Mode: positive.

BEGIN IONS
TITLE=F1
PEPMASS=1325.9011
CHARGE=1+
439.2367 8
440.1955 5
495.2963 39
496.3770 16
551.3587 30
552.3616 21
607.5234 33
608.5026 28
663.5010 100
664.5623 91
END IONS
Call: Best ion formula, uncertain: C84H127O8P2+. Another ion of the same compound would help confirm this. Much of the strong signal is not assigned to this ion. Eluted at 58.7 min.

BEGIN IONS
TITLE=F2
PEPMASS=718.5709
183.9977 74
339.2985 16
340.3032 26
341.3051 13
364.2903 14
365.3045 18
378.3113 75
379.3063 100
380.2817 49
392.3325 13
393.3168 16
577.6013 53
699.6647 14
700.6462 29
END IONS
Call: Best ion formula, uncertain: C40H81NO7P+. This scan alone may not settle the call. Eluted at 59.2 min.

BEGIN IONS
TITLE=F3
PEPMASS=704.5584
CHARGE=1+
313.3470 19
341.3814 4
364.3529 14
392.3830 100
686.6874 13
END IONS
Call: Best ion formula, uncertain: C39H79NO7P+. This scan alone may not settle the call. Eluted at 60.5 min.

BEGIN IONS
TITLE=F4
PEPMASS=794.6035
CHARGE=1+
95.0854 5 C7H11+
97.1010 3
109.1011 4 C8H13+
121.1012 5 C9H13+
135.1170 5 C10H15+
146.9819 92 C2H5NaO4P+
184.0735 80
279.2682 6 C19H35O+
307.2997 25 C21H39O+
405.3362 3
589.5555 23 C39H73O3+
611.5379 21
735.5297 100 C41H77NaO7P+ (C3H9N lost)
794.6045 14 precursor
END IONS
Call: A weak lead: PC O-36:2, C44H86NO7P, [M+Na]+. Eluted at 60.7 min.

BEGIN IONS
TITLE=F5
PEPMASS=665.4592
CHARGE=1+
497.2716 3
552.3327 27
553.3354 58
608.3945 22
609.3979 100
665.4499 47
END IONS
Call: Ranked ion formulas (unconfirmed): C38H65O9+ (62% of fragment height). Precursor loses C4H8 to 609.3979. Eluted at 60.1 min.

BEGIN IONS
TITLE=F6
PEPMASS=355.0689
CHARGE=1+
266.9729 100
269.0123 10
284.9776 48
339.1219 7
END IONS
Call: Reads as inorganic or metal-containing ion. Eluted at 58.7 min.

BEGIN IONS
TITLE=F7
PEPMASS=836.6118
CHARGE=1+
146.9818 97 C2H5NaO4P+
184.0734 48
467.2537 6 C23H41NaO6P+
631.5658 53
653.5474 100
777.5408 28 C43H79NaO8P+ (C3H9N lost)
836.6151 11 precursor
END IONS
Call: Likely formula C46H88NO8P ([M+Na]+, ion C46H88NNaO8P+). Class: Glycerophospholipids. This scan alone may not settle the call. Eluted at 59.2 min.

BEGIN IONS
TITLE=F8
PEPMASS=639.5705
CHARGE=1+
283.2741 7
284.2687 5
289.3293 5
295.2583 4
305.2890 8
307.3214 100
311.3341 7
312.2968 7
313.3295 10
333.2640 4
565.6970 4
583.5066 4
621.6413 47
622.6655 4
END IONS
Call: Best ion formula, uncertain: C43H75O3+. This scan alone may not settle the call. Much of the strong signal is not assigned to this ion. Eluted at 60.2 min.

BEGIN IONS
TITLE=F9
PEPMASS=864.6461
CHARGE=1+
184.0131 100
679.6379 22 C47H83O2+
680.7433 4
681.7089 4
782.6846 24
804.6991 11
805.7377 17
847.0098 3
END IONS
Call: Best ion formula, uncertain: C50H91NO8P+. Eluted at 59.8 min.

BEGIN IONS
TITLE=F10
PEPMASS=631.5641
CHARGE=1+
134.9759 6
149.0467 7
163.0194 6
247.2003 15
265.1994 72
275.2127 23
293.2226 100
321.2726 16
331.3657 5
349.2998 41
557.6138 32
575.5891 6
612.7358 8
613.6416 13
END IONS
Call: Best ion formula, uncertain: C41H75O4+. This scan alone may not settle the call. Much of the strong signal is not assigned to this ion. Eluted at 59.1 min.

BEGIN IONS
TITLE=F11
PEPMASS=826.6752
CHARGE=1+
183.9723 40 C2H2NO9+
185.0321 6
442.3173 7 C24H44NO6+
505.3215 5
627.5820 94
641.6722 9
646.7653 10
685.7775 25
703.7140 10
725.6365 10
766.6918 6
767.6233 37 C45H85NO8+•
783.6215 100 C45H85NO9+•
808.6688 23 C48H90NO8+ (H2O lost)
END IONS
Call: A weak lead: HexCer 42:2;O3, C48H91NO9, [M+H]+. Eluted at 60.4 min.

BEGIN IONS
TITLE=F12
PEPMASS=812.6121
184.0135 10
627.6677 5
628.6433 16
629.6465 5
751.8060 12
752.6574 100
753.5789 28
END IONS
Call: Best ion formula, uncertain: C46H87NO8P+. This scan alone may not settle the call. Much of the strong signal is not assigned to this ion. Eluted at 59.6 min.

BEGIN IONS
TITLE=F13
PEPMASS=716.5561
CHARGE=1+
339.3418 25
350.3120 6
353.3657 18
364.3167 59
378.3369 100 C24H44NO2+
392.3429 3
404.3392 5
698.6553 20
END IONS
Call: Best ion formula, uncertain: C40H79NO7P+. This scan alone may not settle the call. Eluted at 59.0 min.

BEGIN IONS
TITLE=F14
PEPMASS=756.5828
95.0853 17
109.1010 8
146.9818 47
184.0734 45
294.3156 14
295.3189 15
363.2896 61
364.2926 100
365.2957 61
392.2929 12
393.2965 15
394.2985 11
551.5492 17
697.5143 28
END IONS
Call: By mass alone: 109.1010 C8H13+, 95.0853 C7H11+. Eluted at 59.3 min.

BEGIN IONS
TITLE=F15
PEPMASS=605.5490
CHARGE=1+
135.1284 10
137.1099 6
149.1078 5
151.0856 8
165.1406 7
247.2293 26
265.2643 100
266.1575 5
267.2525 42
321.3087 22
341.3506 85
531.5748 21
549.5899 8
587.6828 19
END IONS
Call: Composition C39H73O4+; not identified further. This scan alone may not settle the call. Much of the strong signal is not assigned to this ion. Eluted at 59.8 min.

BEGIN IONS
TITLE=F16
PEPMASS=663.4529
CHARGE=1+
439.2032 14 C26H32O4P+
495.2657 100 C30H40O4P+
551.3289 72 C34H48O4P+
607.3913 20 C38H56O4P+ (C4H8 lost)
END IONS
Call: Likely Tris(2,4-di-tert-butylphenyl)phosphate, CC(C)(C)c1ccc(OP(=O)(Oc2ccc(C(C)(C)C)cc2C(C)(C)C)Oc2ccc(C(C)(C)C)cc2C(C)(C)C)c(C(C)(C)C)c1 or a close isomer (C42H63O4P, [M+H]+). Class: Organic phosphoric acids and derivatives. Eluted at 59.7 min.
Ranked candidates for C42H63O4P [M+H]+: 0.40 Tris(2,4-di-tert-butylphenyl)phosphate, CC(C)(C)c1ccc(OP(=O)(Oc2ccc(C(C)(C)C)cc2C(C)(C)C)Oc2ccc(C(C)(C)C)cc2C(C)(C)C)c(C(C)(C)C)c1; 0.04 tris(3,5-ditert-butylphenyl) phosphate, CC(C)(C)c1cc(OP(=O)(Oc2cc(C(C)(C)C)cc(C(C)(C)C)c2)Oc2cc(C(C)(C)C)cc(C(C)(C)C)c2)cc(C(C)(C)C)c1; 0.56 not listed

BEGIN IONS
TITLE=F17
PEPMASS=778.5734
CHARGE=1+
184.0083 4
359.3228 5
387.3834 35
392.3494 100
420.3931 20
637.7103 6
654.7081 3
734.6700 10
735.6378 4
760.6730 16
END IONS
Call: Best ion formula, uncertain: C45H81NO7P+. This scan alone may not settle the call. Eluted at 59.7 min.

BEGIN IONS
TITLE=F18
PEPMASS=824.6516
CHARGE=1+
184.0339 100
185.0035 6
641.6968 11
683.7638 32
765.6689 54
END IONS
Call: Composition C48H91NO7P+; not identified further. This scan alone may not settle the call. Much of the strong signal is not assigned to this ion. Eluted at 60.3 min.

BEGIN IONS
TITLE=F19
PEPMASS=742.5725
184.0734 30 C5H15NO4P+
325.2740 9 C20H37O3+
337.2740 11 C21H37O3+
339.2894 100 C21H39O3+
353.3050 66 C22H41O3+
365.3048 4 C23H41O3+
367.3212 9 C23H43O3+
371.4078 7
372.4110 4
390.2767 12 C20H41NO4P+
404.2924 18 C21H43NO4P+
537.5242 5 C35H69O3+
683.4984 17 C39H72O7P+ (C3H9N lost)
742.5720 6 precursor
END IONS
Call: Best ion formula, uncertain: C42H81NO7P+. Eluted at 59.4 min.

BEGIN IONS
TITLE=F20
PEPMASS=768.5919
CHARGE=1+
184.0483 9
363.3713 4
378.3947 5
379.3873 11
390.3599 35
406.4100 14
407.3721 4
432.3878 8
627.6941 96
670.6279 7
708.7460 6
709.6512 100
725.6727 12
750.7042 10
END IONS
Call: Best ion formula, uncertain: C44H83NO7P+. This scan alone may not settle the call. Much of the strong signal is not assigned to this ion. Eluted at 60.2 min.

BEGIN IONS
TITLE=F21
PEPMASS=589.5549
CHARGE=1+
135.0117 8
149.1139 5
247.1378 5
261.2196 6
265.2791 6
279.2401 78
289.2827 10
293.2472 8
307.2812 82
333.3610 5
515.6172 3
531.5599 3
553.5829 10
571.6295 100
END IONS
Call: Composition C39H73O3+; not identified further. This scan alone may not settle the call. Much of the strong signal is not assigned to this ion. Eluted at 60.5 min.

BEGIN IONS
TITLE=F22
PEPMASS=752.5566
120.9661 19
145.9978 6 C2H6NNaO3P+
164.0084 51 C2H8NNaO4P+
203.1796 4 C15H23+
279.2682 11 C19H35O+
307.3001 4 C21H39O+
361.2737 41 C23H37O3+
389.3051 8 C25H41O3+
392.2923 12
469.2689 10 C23H43NaO6P+
589.5554 23 C39H73O3+
611.5377 17 C39H72NaO3+
709.5148 100 C39H75NaO7P+ (C2H5N lost)
752.5561 31 precursor
END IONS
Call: A weak lead: PE O-36:2, C41H80NO7P, [M+Na]+. This scan alone may not settle the call. Eluted at 60.4 min.

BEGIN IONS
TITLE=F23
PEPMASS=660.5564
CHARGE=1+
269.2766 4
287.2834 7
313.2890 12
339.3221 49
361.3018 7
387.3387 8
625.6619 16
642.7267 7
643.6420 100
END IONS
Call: Best ion formula, uncertain: C41H74NO5+. This scan alone may not settle the call. Much of the strong signal is not assigned to this ion. Eluted at 59.3 min.

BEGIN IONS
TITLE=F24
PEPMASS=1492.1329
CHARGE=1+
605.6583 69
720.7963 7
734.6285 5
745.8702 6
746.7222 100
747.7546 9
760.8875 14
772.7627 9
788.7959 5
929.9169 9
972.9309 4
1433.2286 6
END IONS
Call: Best ion formula, uncertain: C82H161N2O16P2+. Another ion of the same compound would help confirm this. Much of the strong signal is not assigned to this ion. Eluted at 59.1 min.

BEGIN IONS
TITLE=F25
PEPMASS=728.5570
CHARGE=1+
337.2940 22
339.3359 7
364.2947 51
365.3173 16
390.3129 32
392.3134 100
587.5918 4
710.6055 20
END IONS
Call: Best ion formula, uncertain: C41H79NO7P+. This scan alone may not settle the call. Eluted at 58.8 min.

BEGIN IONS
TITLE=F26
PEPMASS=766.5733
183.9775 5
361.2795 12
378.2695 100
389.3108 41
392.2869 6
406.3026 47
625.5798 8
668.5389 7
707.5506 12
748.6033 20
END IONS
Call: Best ion formula, uncertain: C44H81NO7P+. Eluted at 58.9 min.

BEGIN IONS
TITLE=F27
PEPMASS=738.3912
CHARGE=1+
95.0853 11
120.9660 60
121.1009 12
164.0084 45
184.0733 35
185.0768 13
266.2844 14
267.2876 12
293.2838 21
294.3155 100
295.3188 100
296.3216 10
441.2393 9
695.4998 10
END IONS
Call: By mass alone: 121.1009 C9H13+, 95.0853 C7H11+. Eluted at 59.4 min.

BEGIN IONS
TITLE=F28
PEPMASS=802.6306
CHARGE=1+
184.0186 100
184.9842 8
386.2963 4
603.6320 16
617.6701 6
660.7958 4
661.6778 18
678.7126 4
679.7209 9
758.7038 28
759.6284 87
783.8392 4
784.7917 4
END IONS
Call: Best ion formula, uncertain: C45H89NO8P+. Much of the strong signal is not assigned to this ion. Eluted at 59.7 min.

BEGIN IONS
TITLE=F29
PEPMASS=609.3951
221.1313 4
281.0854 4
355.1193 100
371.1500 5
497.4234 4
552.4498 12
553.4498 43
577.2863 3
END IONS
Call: Reads as siloxane background ion. This scan alone may not settle the call. Eluted at 58.8 min.

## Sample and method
Source: Homo sapiens
Instrument: LTQ Orbitrap Velos
Time: 0 hours
Material: Calu-3 2B4 cells
Treatment: MERS-CoV delta16 mutant infection
Method: lipidomics, positive mode
Project: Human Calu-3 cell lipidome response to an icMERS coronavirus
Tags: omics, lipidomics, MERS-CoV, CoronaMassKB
